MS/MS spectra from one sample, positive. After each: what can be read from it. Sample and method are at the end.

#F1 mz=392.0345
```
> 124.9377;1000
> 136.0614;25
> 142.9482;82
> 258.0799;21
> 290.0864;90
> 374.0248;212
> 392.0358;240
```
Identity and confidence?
Neutral losses: H2O to 374.0248. No formula scored well. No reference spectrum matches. Observed at 0.3 min.

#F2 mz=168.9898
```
> 70.9583;20
> 98.9842;97 <H4O4P+ (C3H2O2 lost)>
> 128.9507;240
> 140.9948;1000 <C2H6O5P+ (CO lost)>
> 146.9615;154
> 168.9895;169 <C3H6O6P+ (precursor)>
```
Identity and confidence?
C3H6O6P+; most likely C3H5O6P as [M+H]+. No structure assigned. Confidence 0.80. Observed at 2.3 min.
Chance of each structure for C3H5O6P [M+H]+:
Phosphonopyruvate, O=C(O)C(=O)CP(=O)(O)O 0.08
Phosphoenolpyruvate, C=C(OP(=O)(O)O)C(=O)O 0.05
2-[formyloxy(hydroxy)phosphoryl]acetic acid, O=COP(=O)(O)CC(=O)O 0.03
other 0.84

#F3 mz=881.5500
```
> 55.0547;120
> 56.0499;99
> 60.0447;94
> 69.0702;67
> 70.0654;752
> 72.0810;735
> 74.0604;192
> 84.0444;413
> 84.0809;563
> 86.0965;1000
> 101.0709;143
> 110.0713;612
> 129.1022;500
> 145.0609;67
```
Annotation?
By mass alone: 145.0609 C5H9N2O3+, 110.0713 C5H8N3+, 101.0709 C4H9N2O+, 86.0965 C5H12N+, 84.0809 C5H10N+, 84.0444 C4H6NO+, 74.0604 C3H8NO+, 72.0810 C4H10N+, 70.0654 C4H8N+, 69.0702 C5H9+, 60.0447 C2H6NO+, 56.0499 C3H6N+, 55.0547 C4H7+. Possible markers: 110.0713 (histidine immonium), 86.0965 (leucine or isoleucine immonium), 84.0809 (lysine or pipecolate immonium). No formula scored well. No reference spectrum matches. Observed at 3.4 min.

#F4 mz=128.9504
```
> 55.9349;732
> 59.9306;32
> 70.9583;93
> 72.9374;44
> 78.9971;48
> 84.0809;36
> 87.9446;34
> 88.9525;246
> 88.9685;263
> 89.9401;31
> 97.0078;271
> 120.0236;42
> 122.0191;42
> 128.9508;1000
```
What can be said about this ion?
Reads as inorganic or metal-containing ion. Confidence 0.80. Observed at 3.7 min.

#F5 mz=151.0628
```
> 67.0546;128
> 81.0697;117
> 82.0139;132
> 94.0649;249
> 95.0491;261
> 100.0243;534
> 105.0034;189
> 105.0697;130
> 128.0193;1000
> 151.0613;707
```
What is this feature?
By mass alone: 105.0697 C8H9+, 94.0649 C6H8N+, 81.0697 C6H9+. No formula scored well. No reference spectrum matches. Observed at 4.0 min.

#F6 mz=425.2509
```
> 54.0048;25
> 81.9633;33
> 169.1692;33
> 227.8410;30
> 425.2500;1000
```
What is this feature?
Composition C21H38NaO7+; not identified further. A better scan would help confirm this. Observed at 4.4 min.

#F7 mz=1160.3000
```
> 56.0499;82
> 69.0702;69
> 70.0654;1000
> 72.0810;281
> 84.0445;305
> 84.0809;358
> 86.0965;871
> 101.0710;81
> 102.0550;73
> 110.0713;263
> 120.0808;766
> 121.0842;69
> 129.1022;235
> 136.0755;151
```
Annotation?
By mass alone: 120.0808 C8H10N+, 110.0713 C5H8N3+, 102.0550 C4H8NO2+, 101.0710 C4H9N2O+, 86.0965 C5H12N+, 84.0809 C5H10N+, 84.0445 C4H6NO+, 72.0810 C4H10N+, 70.0654 C4H8N+, 69.0702 C5H9+, 56.0499 C3H6N+. Possible markers: 120.0808 (phenylalanine immonium), 110.0713 (histidine immonium), 86.0965 (leucine or isoleucine immonium). No formula scored well. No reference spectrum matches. Observed at 4.5 min.

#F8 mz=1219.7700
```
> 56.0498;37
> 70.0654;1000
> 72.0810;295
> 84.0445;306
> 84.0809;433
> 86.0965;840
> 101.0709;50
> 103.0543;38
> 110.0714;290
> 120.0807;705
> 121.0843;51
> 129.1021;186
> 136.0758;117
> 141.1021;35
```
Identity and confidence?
By mass alone: 136.0758 C8H10NO+, 120.0807 C8H10N+, 110.0714 C5H8N3+, 101.0709 C4H9N2O+, 86.0965 C5H12N+, 84.0809 C5H10N+, 84.0445 C4H6NO+, 72.0810 C4H10N+, 70.0654 C4H8N+. Possible markers: 120.0807 (phenylalanine immonium), 110.0714 (histidine immonium), 86.0965 (leucine or isoleucine immonium). No formula scored well. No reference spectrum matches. Observed at 4.7 min.

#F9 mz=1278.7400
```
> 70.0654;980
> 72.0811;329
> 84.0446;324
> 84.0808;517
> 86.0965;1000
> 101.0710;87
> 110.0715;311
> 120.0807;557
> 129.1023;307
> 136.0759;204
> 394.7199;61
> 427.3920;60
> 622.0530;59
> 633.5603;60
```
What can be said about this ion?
By mass alone: 136.0759 C8H10NO+, 129.1023 C6H13N2O+, 120.0807 C8H10N+, 101.0710 C4H9N2O+, 86.0965 C5H12N+, 84.0808 C5H10N+, 84.0446 C4H6NO+, 72.0811 C4H10N+, 70.0654 C4H8N+. Possible markers: 136.0759 (tyrosine immonium), 120.0807 (phenylalanine immonium), 86.0965 (leucine or isoleucine immonium). No formula scored well. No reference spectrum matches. Observed at 4.8 min.

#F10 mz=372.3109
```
> 60.0813;173 <C3H10N+>
> 70.9571;40
> 84.0134;46
> 85.0285;1000 <C4H5O2+>
> 206.7905;48
> 210.0408;49
> 272.2133;54
> 317.9700;49
> 372.3098;403 <C21H42NO4+ (precursor)>
```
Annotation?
Ion formula probably C21H42NO4+. Likely class: Fatty Acyls. Confidence 0.87. Observed at 6.1 min.

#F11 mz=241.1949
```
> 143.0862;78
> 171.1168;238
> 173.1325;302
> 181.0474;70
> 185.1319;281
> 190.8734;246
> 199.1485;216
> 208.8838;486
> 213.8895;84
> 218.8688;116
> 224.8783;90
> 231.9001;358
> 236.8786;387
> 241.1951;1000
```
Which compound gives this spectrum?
Composition C18H25+; not identified further. A better scan would help confirm this. Observed at 6.5 min.

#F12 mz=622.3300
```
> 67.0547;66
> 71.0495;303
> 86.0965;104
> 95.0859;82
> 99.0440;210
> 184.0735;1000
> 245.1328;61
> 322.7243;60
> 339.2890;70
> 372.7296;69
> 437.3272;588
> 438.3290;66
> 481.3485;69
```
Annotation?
By mass alone: 95.0859 C7H11+, 86.0965 C5H12N+, 71.0495 C4H7O+, 67.0547 C5H7+. Tentative formulas, best first: C36H49NO6P+, score 0.09. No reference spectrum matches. Observed at 6.7 min.

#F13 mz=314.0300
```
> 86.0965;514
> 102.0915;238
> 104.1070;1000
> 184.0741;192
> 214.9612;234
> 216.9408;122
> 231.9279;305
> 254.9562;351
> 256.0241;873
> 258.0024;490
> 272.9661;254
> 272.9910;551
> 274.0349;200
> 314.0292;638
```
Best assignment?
Neutral losses: C3H9N to 254.9562. By mass alone: 104.1070 C5H14NO+, 102.0915 C5H12NO+, 86.0965 C5H12N+. Possible markers: 104.1070 (choline). No formula scored well. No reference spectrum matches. Observed at 6.9 min.

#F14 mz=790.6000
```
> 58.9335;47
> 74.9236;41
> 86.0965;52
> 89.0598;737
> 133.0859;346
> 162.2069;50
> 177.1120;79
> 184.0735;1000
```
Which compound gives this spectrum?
By mass alone: 89.0598 C4H9O2+, 86.0965 C5H12N+. Possible markers: 89.0598 (polyethylene glycol unit). No formula scored well. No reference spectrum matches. Observed at 7.2 min.

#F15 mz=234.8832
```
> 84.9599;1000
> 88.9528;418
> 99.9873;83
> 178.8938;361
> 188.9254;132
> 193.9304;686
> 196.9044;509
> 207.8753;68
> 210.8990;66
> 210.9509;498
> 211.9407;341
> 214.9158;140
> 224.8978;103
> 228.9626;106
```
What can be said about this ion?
Reads as inorganic or metal-containing ion. Confidence 0.80. Observed at 12.0 min.

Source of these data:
Organism or sample type: Mus musculus
MS platform: Q Exactive
Preparation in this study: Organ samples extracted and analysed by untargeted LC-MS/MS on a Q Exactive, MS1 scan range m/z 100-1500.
Sex: female
Project: ABX 3D Mouse Plates 22-28
Repository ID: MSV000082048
